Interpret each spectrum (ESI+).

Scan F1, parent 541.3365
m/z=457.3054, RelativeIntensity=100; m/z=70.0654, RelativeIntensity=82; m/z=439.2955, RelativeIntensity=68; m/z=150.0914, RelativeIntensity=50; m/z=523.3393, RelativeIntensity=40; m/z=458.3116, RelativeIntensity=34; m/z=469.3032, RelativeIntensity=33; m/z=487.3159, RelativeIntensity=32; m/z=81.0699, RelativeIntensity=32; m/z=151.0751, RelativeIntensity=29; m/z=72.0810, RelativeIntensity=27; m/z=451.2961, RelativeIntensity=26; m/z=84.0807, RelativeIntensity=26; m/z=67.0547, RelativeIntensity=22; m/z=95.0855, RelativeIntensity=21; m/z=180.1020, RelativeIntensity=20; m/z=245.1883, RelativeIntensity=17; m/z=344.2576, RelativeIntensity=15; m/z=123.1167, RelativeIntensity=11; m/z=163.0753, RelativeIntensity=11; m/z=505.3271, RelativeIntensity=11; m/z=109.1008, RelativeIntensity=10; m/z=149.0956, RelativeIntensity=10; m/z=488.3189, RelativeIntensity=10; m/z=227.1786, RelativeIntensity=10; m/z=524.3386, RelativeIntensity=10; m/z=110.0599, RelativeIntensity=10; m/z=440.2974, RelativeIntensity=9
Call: Low-mass fragments fit 123.1167 C9H15+, 109.1008 C8H13+, 95.0855 C7H11+, 84.0807 C5H10N+, 81.0699 C6H9+, 72.0810 C4H10N+, 70.0654 C4H8N+, 67.0547 C5H7+. Often a marker: 84.0807 (lysine or pipecolate immonium), 70.0654 (proline immonium); isomers are possible. Retention time: 3.8 min.

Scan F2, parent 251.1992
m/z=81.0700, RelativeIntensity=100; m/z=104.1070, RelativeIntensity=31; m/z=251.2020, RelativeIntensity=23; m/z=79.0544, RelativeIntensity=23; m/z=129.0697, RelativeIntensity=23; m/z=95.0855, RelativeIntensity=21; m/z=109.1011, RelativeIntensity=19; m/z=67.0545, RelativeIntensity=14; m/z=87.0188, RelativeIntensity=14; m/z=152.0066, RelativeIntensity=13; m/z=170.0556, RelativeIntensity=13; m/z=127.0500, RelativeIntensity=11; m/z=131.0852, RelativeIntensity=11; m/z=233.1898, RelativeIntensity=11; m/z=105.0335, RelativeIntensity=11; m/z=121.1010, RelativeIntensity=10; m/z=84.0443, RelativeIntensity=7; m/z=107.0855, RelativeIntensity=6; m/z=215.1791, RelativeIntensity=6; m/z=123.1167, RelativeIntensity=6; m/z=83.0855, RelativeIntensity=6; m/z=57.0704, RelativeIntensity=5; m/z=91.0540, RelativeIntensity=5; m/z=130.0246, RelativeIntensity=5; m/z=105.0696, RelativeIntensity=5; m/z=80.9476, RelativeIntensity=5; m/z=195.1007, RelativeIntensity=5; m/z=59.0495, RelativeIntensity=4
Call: Best ion formula, uncertain: C16H27O2+. Retention time: 4.9 min.
Peak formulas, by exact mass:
  57.0704 C4H9+
  59.0495 C3H7O+
  67.0545 C5H7+
  79.0544 C6H7+
  81.0700 C6H9+
  83.0855 C6H11+
  91.0540 C7H7+
  95.0855 C7H11+
  105.0335 C7H5O+
  105.0696 C8H9+
  107.0855 C8H11+
  109.1011 C8H13+
  121.1010 C9H13+
  123.1167 C9H15+
  129.0697 C10H9+
  131.0852 C10H11+
  215.1791 C16H23+ (2 H2O lost)
  233.1898 C16H25O+ (H2O lost)
  251.2020 C16H27O2+ (precursor)

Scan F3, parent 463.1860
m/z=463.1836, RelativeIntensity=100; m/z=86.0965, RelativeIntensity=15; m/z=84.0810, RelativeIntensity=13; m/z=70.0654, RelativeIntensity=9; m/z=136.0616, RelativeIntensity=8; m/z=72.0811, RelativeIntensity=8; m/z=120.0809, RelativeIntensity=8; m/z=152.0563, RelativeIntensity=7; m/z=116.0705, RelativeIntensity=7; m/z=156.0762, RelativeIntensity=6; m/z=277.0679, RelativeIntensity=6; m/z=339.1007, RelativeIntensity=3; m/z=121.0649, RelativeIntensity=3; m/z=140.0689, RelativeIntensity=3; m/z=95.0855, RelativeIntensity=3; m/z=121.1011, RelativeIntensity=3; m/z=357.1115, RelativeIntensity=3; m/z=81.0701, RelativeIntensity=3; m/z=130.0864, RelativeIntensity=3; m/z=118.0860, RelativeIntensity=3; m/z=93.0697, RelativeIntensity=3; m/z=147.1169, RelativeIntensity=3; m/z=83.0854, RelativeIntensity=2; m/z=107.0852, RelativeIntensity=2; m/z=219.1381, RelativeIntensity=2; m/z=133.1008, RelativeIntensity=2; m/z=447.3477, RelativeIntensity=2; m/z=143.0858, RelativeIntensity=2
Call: Tentatively Diferuloyl putrescine, COc1cc(C=CC(=O)NCCCCNC(=O)C=Cc2ccc(O)c(OC)c2)ccc1O (C24H28N2O6, [M+Na]+). A better scan would help confirm this. Retention time: 3.2 min.
Candidates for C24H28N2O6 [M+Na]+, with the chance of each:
  Diferuloyl putrescine, COc1cc(C=CC(=O)NCCCCNC(=O)C=Cc2ccc(O)c(OC)c2)ccc1O: 0.56
  COc1ccc(C=CC(=O)NCCCCNC(=O)C=Cc2ccc(OC)c(O)c2)cc1O: 0.04
  none of these: 0.40
Peak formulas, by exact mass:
  70.0654 C4H8N+
  72.0811 C4H10N+
  81.0701 C6H9+
  83.0854 C6H11+
  84.0810 C5H10N+
  86.0965 C5H12N+
  93.0697 C7H9+
  95.0855 C7H11+
  107.0852 C8H11+
  116.0705 C5H10NO2+
  118.0860 C5H12NO2+
  120.0809 C8H10N+
  121.0649 C8H9O+
  121.1011 C9H13+
  133.1008 C10H13+
  140.0689 C5H11NNaO2+
  143.0858 C11H11+
  147.1169 C11H15+
  152.0563 C4H10NO5+
  219.1381 C14H19O2+
  277.0679 C12H14NaO6+
  463.1836 C24H28N2NaO6+ (precursor)

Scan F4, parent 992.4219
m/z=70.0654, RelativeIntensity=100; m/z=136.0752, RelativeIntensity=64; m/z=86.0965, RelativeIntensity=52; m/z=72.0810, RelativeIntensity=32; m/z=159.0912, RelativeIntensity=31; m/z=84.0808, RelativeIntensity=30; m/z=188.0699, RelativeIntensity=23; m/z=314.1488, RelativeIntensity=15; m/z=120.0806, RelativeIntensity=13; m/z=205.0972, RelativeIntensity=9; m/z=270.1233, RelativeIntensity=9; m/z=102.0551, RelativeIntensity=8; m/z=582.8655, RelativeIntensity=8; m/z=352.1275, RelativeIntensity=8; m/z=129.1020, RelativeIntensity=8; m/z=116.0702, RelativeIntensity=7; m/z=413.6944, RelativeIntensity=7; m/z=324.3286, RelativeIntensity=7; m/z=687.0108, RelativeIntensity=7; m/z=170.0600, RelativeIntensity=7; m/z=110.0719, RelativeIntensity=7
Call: Low-mass fragments fit 159.0912 C10H11N2+, 120.0806 C8H10N+, 116.0702 C5H10NO2+, 102.0551 C4H8NO2+, 86.0965 C5H12N+, 84.0808 C5H10N+, 72.0810 C4H10N+, 70.0654 C4H8N+. Often a marker: 159.0912 (tryptophan immonium), 86.0965 (leucine or isoleucine immonium), 84.0808 (lysine or pipecolate immonium); isomers are possible. Retention time: 3.2 min.

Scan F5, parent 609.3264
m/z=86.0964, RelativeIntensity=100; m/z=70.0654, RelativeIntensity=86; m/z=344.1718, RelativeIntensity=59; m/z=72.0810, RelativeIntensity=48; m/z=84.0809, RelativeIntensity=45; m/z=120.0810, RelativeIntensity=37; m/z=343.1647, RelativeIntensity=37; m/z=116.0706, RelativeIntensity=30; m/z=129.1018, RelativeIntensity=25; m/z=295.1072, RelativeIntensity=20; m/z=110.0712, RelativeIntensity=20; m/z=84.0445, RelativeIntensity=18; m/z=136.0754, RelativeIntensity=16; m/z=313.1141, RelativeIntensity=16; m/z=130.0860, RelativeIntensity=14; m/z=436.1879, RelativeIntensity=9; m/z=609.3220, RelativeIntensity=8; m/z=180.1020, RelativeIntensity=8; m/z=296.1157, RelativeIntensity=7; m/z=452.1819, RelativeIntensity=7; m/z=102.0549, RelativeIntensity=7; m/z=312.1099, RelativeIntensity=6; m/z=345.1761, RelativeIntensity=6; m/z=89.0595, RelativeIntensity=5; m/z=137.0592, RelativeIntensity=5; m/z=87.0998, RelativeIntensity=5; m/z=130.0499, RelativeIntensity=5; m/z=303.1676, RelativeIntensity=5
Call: Likely formula C33H44N4O7 ([M+H]+, ion C33H45N4O7+). A better scan would help confirm this. Retention time: 2.9 min.
Peak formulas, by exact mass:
  70.0654 C4H8N+
  72.0810 C4H10N+
  84.0445 C4H6NO+
  84.0809 C5H10N+
  86.0964 C5H12N+
  102.0549 C4H8NO2+
  110.0712 C5H8N3+
  116.0706 C5H10NO2+
  120.0810 C8H10N+
  129.1018 C6H13N2O+
  130.0499 C5H8NO3+
  136.0754 C8H10NO+
  137.0592 C8H9O2+
  180.1020 C10H14NO2+
  295.1072 C17H15N2O3+
  313.1141 C12H17N4O6+
  343.1647 C19H23N2O4+
  344.1718 C16H26NO7+
  436.1879 C24H26N3O5+
  452.1819 C24H26N3O6+
  609.3220 C33H45N4O7+ (precursor)

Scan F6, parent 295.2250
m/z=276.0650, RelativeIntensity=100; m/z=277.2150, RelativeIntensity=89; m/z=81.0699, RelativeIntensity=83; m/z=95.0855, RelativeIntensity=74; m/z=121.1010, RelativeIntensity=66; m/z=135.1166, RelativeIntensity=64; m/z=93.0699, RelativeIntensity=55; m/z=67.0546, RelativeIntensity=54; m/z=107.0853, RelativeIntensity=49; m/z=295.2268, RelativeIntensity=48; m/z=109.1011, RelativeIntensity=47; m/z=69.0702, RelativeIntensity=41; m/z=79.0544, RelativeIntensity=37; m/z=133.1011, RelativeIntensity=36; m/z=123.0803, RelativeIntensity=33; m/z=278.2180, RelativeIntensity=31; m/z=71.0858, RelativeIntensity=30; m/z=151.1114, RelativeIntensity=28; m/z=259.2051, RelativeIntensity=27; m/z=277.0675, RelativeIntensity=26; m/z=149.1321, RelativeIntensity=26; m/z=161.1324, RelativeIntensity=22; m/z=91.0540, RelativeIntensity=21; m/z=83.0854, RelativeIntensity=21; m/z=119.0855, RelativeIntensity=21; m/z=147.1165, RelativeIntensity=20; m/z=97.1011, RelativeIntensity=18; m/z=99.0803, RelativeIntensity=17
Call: Composition C18H31O3+; not identified further. Retention time: 4.0 min.
Peak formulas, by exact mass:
  67.0546 C5H7+
  69.0702 C5H9+
  71.0858 C5H11+
  79.0544 C6H7+
  81.0699 C6H9+
  83.0854 C6H11+
  91.0540 C7H7+
  93.0699 C7H9+
  95.0855 C7H11+
  97.1011 C7H13+
  99.0803 C6H11O+
  107.0853 C8H11+
  109.1011 C8H13+
  119.0855 C9H11+
  121.1010 C9H13+
  123.0803 C8H11O+
  133.1011 C10H13+
  135.1166 C10H15+
  147.1165 C11H15+
  149.1321 C11H17+
  151.1114 C10H15O+
  161.1324 C12H17+
  259.2051 C18H27O+ (2 H2O lost)
  277.2150 C18H29O2+ (H2O lost)
  295.2268 C18H31O3+ (precursor)

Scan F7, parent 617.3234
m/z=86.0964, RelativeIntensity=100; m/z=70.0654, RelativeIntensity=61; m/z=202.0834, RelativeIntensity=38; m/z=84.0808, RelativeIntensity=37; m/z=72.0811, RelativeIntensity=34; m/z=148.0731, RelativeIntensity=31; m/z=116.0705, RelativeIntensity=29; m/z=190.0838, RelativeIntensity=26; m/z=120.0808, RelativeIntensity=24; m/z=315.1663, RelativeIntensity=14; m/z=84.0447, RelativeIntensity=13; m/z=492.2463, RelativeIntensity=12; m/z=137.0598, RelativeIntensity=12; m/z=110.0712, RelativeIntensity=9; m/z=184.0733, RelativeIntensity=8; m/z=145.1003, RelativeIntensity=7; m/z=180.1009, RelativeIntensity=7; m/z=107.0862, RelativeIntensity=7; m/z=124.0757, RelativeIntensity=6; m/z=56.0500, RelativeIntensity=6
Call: Low-mass fragments fit 120.0808 C8H10N+, 116.0705 C5H10NO2+, 107.0862 C8H11+, 86.0964 C5H12N+, 84.0808 C5H10N+, 84.0447 C4H6NO+, 72.0811 C4H10N+, 70.0654 C4H8N+, 56.0500 C3H6N+. Often a marker: 120.0808 (phenylalanine immonium), 84.0808 (lysine or pipecolate immonium), 70.0654 (proline immonium); isomers are possible. Retention time: 3.3 min.

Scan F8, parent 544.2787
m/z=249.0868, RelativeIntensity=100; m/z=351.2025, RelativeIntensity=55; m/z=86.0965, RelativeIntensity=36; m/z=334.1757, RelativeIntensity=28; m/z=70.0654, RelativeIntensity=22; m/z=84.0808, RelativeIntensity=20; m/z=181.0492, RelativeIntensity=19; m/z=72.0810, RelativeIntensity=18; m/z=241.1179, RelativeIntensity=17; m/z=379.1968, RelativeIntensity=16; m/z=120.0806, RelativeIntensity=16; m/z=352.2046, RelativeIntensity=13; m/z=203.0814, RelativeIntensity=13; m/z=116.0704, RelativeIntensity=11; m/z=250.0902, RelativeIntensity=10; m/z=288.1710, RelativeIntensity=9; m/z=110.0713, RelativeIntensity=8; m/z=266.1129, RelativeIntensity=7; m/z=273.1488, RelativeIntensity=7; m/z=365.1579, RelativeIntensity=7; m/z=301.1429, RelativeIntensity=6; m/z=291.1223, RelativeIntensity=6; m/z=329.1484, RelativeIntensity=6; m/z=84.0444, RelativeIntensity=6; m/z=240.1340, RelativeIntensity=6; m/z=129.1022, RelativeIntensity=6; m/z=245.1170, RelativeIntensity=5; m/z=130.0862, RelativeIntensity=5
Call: Low-mass fragments fit 120.0806 C8H10N+, 116.0704 C5H10NO2+, 86.0965 C5H12N+, 84.0808 C5H10N+, 84.0444 C4H6NO+, 72.0810 C4H10N+, 70.0654 C4H8N+. Often a marker: 120.0806 (phenylalanine immonium), 86.0965 (leucine or isoleucine immonium), 84.0808 (lysine or pipecolate immonium); isomers are possible. Retention time: 3.0 min.

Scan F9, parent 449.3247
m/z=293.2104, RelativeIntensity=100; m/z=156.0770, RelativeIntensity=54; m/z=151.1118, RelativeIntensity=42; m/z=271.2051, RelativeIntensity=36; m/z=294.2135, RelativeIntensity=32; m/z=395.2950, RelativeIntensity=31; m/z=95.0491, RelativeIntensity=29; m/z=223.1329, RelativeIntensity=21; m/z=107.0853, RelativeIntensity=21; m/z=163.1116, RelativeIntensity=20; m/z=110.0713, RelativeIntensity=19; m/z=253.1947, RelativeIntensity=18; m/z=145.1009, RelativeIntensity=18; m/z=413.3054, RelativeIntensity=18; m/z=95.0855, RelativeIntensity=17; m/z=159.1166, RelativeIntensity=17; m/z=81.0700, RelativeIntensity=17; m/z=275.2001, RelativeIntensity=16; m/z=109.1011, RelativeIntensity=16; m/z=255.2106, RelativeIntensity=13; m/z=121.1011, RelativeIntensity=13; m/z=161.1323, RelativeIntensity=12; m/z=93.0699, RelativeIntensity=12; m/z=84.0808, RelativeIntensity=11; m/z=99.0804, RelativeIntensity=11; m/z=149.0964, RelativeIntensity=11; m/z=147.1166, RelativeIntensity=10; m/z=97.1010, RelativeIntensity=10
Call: Losses from the precursor: 2 H2O to 413.3054, 3 H2O to 395.2950. Low-mass fragments fit 161.1323 C12H17+, 159.1166 C12H15+, 149.0964 C10H13O+, 147.1166 C11H15+, 145.1009 C11H13+, 121.1011 C9H13+, 109.1011 C8H13+, 107.0853 C8H11+, 97.1010 C7H13+, 95.0855 C7H11+, 93.0699 C7H9+, 84.0808 C5H10N+, 81.0700 C6H9+. Retention time: 3.5 min.

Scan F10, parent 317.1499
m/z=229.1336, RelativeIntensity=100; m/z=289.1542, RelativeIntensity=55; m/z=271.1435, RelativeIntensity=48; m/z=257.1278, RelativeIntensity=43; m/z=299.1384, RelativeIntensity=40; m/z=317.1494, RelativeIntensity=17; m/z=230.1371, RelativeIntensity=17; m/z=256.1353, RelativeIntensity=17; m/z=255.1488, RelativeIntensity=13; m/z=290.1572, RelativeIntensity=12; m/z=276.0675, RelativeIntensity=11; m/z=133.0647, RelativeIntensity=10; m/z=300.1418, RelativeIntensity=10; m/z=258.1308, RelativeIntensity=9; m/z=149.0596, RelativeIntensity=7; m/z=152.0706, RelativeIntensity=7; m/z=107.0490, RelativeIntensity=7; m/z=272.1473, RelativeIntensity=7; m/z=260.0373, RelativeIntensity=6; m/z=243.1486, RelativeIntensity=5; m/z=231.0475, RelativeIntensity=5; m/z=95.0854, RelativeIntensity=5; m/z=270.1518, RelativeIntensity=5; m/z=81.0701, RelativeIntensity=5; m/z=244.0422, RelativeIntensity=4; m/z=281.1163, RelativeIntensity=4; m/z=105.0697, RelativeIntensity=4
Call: Likely formula C17H20N2O4 ([M+H]+, ion C17H21N2O4+). Retention time: 3.6 min.
Candidates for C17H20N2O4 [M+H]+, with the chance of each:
  CCC1=C(C)C(=O)NC1=Cc1[nH]c(C=O)c(CCC(=O)O)c1C (in silico): 0.11
  CCC1=C(C)C(=Cc2[nH]c(C=O)c(CCC(=O)O)c2C)NC1=O (in silico): 0.05
  none of these: 0.84
Peak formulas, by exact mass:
  81.0701 C6H9+
  95.0854 C7H11+
  105.0697 C8H9+
  107.0490 C7H7O+
  133.0647 C9H9O+
  149.0596 C9H9O2+
  152.0706 C8H10NO2+
  229.1336 C14H17N2O+ (C3H4O3 lost)
  243.1486 C15H19N2O+ (C2H2O3 lost)
  255.1488 C16H19N2O+ (CH2O3 lost)
  257.1278 C15H17N2O2+ (C2H4O2 lost)
  271.1435 C16H19N2O2+ (CH2O2 lost)
  289.1542 C16H21N2O3+ (CO lost)
  299.1384 C17H19N2O3+ (H2O lost)
  317.1494 C17H21N2O4+ (precursor)

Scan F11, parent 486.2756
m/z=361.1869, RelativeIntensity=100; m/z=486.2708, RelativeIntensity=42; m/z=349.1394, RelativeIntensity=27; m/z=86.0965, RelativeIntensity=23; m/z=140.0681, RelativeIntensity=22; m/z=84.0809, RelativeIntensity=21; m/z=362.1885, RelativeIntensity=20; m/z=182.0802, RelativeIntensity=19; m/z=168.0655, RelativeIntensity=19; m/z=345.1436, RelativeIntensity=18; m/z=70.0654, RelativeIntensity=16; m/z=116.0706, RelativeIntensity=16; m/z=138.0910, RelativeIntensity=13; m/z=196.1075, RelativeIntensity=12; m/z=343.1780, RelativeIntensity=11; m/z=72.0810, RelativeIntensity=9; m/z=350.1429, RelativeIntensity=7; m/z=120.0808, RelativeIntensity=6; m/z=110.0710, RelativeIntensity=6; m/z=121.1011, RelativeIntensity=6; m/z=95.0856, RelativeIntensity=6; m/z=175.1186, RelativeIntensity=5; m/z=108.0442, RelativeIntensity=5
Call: Low-mass fragments fit 121.1011 C9H13+, 120.0808 C8H10N+, 116.0706 C5H10NO2+, 95.0856 C7H11+, 86.0965 C5H12N+, 84.0809 C5H10N+, 72.0810 C4H10N+, 70.0654 C4H8N+. Often a marker: 86.0965 (leucine or isoleucine immonium), 84.0809 (lysine or pipecolate immonium), 70.0654 (proline immonium); isomers are possible. Retention time: 3.0 min.

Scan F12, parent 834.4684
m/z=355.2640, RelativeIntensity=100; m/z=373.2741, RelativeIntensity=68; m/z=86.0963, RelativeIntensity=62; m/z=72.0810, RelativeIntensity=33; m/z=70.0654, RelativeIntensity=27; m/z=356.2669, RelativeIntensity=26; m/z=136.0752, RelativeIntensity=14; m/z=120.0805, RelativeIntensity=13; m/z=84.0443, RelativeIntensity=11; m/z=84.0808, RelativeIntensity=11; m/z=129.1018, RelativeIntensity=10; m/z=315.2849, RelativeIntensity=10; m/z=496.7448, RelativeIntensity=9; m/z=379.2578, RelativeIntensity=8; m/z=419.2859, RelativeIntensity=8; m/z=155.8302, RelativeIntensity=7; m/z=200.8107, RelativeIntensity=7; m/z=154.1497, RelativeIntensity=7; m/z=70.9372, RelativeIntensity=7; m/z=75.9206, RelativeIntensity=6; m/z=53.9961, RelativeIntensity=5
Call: Low-mass fragments fit 120.0805 C8H10N+, 86.0963 C5H12N+, 84.0808 C5H10N+, 84.0443 C4H6NO+, 72.0810 C4H10N+, 70.0654 C4H8N+. Often a marker: 86.0963 (leucine or isoleucine immonium), 70.0654 (proline immonium); isomers are possible. Retention time: 4.3 min.

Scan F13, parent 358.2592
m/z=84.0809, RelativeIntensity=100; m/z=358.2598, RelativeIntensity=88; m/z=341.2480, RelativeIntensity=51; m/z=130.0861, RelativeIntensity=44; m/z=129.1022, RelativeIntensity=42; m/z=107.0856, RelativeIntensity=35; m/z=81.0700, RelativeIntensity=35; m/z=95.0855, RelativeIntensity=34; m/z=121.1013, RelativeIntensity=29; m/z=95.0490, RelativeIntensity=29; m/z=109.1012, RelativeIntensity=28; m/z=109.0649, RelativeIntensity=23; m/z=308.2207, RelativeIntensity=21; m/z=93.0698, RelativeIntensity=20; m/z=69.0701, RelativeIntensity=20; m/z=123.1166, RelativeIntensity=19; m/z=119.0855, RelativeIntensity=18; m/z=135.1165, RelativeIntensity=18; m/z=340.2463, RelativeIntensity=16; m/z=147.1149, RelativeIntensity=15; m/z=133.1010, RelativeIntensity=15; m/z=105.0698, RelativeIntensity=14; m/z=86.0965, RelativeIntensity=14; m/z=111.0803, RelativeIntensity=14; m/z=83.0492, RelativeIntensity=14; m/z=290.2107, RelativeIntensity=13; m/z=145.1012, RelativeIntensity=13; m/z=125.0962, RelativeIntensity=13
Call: Best ion formula, uncertain: C19H36NO5+. Retention time: 3.4 min.
Peak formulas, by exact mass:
  69.0701 C5H9+
  81.0700 C6H9+
  83.0492 C5H7O+
  84.0809 C5H10N+
  86.0965 C5H12N+
  93.0698 C7H9+
  95.0490 C6H7O+
  95.0855 C7H11+
  105.0698 C8H9+
  107.0856 C8H11+
  109.0649 C7H9O+
  109.1012 C8H13+
  111.0803 C7H11O+
  119.0855 C9H11+
  121.1013 C9H13+
  123.1166 C9H15+
  125.0962 C8H13O+
  133.1010 C10H13+
  135.1165 C10H15+
  145.1012 C11H13+
  290.2107 C18H28NO2+ (CH8O3 lost)
  308.2207 C18H30NO3+ (CH6O2 lost)
  340.2463 C19H34NO4+ (H2O lost)
  358.2598 C19H36NO5+ (precursor)

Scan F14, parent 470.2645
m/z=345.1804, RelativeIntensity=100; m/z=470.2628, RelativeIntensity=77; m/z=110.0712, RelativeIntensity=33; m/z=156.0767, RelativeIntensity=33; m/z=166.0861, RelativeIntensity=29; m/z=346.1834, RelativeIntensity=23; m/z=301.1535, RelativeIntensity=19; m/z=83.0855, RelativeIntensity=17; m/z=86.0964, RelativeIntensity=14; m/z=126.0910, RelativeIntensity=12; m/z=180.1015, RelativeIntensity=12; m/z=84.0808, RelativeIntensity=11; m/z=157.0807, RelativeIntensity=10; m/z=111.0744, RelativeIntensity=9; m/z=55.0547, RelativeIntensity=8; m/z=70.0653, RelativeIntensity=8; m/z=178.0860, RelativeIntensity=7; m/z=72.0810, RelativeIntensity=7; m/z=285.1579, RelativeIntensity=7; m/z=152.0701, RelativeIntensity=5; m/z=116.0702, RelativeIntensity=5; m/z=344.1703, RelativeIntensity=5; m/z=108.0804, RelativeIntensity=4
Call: Tentative formulas, best first: C26H36N3O5+ (86% of fragment height). Low-mass fragments fit 116.0702 C5H10NO2+, 86.0964 C5H12N+, 84.0808 C5H10N+, 83.0855 C6H11+, 72.0810 C4H10N+, 70.0653 C4H8N+, 55.0547 C4H7+. Retention time: 3.1 min.

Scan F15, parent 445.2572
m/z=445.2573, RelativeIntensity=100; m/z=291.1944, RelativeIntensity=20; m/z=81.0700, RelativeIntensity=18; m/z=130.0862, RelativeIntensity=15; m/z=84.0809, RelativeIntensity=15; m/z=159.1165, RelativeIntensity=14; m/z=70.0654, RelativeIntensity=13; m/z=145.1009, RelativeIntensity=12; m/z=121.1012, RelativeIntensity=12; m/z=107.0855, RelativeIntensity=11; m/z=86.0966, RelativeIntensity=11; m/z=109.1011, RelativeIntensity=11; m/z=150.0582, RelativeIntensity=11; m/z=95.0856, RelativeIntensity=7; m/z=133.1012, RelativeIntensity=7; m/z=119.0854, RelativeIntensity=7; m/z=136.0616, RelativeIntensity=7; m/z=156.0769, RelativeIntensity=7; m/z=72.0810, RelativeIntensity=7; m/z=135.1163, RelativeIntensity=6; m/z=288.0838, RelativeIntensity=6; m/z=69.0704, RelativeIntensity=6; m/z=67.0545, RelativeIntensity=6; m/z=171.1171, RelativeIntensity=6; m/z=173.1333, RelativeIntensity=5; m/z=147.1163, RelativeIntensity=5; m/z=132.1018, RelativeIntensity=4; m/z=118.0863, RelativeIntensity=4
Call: Low-mass fragments fit 173.1333 C13H17+, 171.1171 C13H15+, 159.1165 C12H15+, 147.1163 C11H15+, 145.1009 C11H13+, 135.1163 C10H15+, 133.1012 C10H13+, 121.1012 C9H13+, 119.0854 C9H11+, 118.0863 C5H12NO2+, 109.1011 C8H13+, 107.0855 C8H11+, 95.0856 C7H11+, 86.0966 C5H12N+, 84.0809 C5H10N+, 81.0700 C6H9+, 72.0810 C4H10N+, 70.0654 C4H8N+, 69.0704 C5H9+, 67.0545 C5H7+. Often a marker: 86.0966 (leucine or isoleucine immonium), 84.0809 (lysine or pipecolate immonium), 70.0654 (proline immonium); isomers are possible. Retention time: 3.4 min.

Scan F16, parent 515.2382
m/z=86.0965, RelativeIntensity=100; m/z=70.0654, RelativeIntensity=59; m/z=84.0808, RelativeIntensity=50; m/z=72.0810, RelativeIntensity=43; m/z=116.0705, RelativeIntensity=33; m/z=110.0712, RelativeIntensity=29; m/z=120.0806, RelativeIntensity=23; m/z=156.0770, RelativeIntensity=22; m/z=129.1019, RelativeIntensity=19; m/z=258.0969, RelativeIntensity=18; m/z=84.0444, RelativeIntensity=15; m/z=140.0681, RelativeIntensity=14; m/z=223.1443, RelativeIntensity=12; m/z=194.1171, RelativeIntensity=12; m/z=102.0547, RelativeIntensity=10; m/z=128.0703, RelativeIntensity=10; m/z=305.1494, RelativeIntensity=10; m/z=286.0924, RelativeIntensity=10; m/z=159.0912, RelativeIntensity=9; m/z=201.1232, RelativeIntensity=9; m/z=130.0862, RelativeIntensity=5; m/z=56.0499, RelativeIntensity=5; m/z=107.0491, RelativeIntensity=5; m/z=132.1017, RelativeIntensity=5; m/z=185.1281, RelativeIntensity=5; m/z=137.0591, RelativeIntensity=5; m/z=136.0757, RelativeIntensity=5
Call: Low-mass fragments fit 159.0912 C10H11N2+, 120.0806 C8H10N+, 116.0705 C5H10NO2+, 102.0547 C4H8NO2+, 86.0965 C5H12N+, 84.0808 C5H10N+, 84.0444 C4H6NO+, 72.0810 C4H10N+, 70.0654 C4H8N+, 56.0499 C3H6N+. Often a marker: 120.0806 (phenylalanine immonium), 86.0965 (leucine or isoleucine immonium), 84.0808 (lysine or pipecolate immonium); isomers are possible. Retention time: 2.7 min.

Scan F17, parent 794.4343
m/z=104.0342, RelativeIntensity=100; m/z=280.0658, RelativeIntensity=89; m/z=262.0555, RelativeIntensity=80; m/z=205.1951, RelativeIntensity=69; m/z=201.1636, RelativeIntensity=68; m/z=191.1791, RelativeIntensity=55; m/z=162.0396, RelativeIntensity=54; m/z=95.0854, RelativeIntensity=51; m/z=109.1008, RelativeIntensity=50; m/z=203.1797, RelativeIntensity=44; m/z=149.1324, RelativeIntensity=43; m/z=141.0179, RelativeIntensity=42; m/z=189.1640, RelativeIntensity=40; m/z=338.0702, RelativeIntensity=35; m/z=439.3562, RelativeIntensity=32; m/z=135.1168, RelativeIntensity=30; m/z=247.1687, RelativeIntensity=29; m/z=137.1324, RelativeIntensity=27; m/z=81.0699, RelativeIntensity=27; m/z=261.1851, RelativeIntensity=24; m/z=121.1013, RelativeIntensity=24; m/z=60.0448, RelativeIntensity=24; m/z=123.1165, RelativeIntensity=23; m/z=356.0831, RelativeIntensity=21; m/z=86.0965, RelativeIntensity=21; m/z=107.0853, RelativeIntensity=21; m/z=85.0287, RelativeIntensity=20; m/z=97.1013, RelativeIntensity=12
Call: Likely formula C41H63NO14 ([M+H]+, ion C41H64NO14+). Likely class: Prenol lipids. Retention time: 4.6 min.
Peak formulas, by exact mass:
  60.0448 C2H6NO+
  81.0699 C6H9+
  85.0287 C4H5O2+
  86.0965 C5H12N+
  95.0854 C7H11+
  97.1013 C7H13+
  104.0342 C3H6NO3+
  107.0853 C8H11+
  109.1008 C8H13+
  121.1013 C9H13+
  123.1165 C9H15+
  135.1168 C10H15+
  137.1324 C10H17+
  141.0179 C6H5O4+
  149.1324 C11H17+
  162.0396 C5H8NO5+
  189.1640 C14H21+
  191.1791 C14H23+
  201.1636 C15H21+
  203.1797 C15H23+
  205.1951 C15H25+
  247.1687 C16H23O2+
  261.1851 C17H25O2+
  262.0555 C9H12NO8+
  280.0658 C9H14NO9+
  338.0702 C11H16NO11+
  356.0831 C11H18NO12+
  439.3562 C30H47O2+

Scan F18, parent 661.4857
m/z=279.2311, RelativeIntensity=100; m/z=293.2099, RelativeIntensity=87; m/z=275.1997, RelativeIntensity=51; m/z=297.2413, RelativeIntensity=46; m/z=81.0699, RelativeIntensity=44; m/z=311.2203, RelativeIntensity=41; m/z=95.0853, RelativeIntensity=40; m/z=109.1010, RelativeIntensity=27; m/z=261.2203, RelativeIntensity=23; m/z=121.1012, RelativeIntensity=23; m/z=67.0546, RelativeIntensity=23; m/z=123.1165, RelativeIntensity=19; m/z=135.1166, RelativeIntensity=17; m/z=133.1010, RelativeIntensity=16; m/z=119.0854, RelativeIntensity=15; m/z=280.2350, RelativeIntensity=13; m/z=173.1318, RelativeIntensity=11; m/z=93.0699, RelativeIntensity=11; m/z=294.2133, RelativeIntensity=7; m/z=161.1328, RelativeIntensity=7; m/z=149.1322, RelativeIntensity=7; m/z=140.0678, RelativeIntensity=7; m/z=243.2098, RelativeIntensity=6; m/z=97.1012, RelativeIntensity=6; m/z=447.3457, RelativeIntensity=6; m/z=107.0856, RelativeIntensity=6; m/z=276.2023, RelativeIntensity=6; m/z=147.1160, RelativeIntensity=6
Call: Tentative formulas, best first: C36H69O10+ (94% of fragment height); C43H65O5+ (94% of fragment height). Low-mass fragments fit 173.1318 C13H17+, 161.1328 C12H17+, 149.1322 C11H17+, 147.1160 C11H15+, 135.1166 C10H15+, 133.1010 C10H13+, 123.1165 C9H15+, 121.1012 C9H13+, 119.0854 C9H11+, 109.1010 C8H13+, 107.0856 C8H11+, 97.1012 C7H13+, 95.0853 C7H11+, 93.0699 C7H9+, 81.0699 C6H9+, 67.0546 C5H7+. Retention time: 4.9 min.

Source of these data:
Organism or sample type: Mus musculus
MS platform: Q Exactive
Strain: C57BL/6N
Method: C18 UHPLC, Q Exactive, positive mode
Material: feces
Data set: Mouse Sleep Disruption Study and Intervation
